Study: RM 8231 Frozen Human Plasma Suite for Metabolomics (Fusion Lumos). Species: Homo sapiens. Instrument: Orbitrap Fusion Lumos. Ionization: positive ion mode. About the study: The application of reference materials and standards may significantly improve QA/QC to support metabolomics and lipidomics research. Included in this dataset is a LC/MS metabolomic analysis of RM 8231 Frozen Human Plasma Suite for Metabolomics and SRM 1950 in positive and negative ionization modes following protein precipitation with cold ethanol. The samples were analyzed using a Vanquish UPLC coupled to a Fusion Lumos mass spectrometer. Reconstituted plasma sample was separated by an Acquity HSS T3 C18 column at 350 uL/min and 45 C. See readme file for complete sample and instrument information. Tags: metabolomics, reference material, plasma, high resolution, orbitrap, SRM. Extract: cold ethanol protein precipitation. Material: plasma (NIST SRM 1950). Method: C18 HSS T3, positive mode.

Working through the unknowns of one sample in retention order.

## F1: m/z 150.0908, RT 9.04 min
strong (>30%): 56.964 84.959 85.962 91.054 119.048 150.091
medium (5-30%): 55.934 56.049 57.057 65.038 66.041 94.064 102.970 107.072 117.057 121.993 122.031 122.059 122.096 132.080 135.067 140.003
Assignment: Tentative composition C9H12NO+.

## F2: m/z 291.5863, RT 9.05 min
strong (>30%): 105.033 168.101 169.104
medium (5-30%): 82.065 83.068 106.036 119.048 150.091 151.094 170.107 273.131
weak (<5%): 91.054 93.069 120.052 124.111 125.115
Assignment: By mass alone: 82.065 C5H8N+. No confident formula. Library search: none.

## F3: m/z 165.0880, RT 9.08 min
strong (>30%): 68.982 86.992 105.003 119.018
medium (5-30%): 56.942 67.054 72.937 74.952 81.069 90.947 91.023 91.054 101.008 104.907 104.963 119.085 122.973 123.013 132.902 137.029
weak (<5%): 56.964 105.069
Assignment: Tentative composition C10H13O2+. Some main peaks are unassigned, so the spectrum may be mixed.

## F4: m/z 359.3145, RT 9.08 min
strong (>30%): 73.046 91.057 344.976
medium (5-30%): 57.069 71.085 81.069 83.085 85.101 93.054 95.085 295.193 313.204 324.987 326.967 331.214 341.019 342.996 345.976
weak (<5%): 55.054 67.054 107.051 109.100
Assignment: Composition C21H43O4+; not identified further. Some main peaks are unassigned, so the spectrum may be mixed.

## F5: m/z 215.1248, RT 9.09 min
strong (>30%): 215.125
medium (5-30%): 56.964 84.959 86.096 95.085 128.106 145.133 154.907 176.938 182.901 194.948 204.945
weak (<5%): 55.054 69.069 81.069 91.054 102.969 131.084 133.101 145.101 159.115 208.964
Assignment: By mass alone: 145.133 C7H17N2O+, 86.096 C5H12N+. Possible markers: 86.096 (leucine or isoleucine immonium). No confident formula. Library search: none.

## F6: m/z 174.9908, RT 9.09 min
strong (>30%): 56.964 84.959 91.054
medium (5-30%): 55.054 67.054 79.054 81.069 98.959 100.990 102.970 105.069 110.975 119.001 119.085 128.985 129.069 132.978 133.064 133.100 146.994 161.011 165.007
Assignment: Precursor loses CO to 146.994, CH2O2 to 128.985, C2H2O3 to 100.990. No confident formula. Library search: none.

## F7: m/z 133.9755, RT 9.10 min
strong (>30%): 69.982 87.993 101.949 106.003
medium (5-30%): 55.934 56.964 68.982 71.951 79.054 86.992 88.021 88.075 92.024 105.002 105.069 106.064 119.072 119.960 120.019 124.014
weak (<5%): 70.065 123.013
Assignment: Precursor loses CH4O to 101.949. No confident formula. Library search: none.

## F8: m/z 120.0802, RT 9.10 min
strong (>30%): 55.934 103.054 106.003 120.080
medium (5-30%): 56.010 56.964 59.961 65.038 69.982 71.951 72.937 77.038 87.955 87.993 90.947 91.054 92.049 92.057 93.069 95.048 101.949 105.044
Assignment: Composition C8H10N+; not identified further.
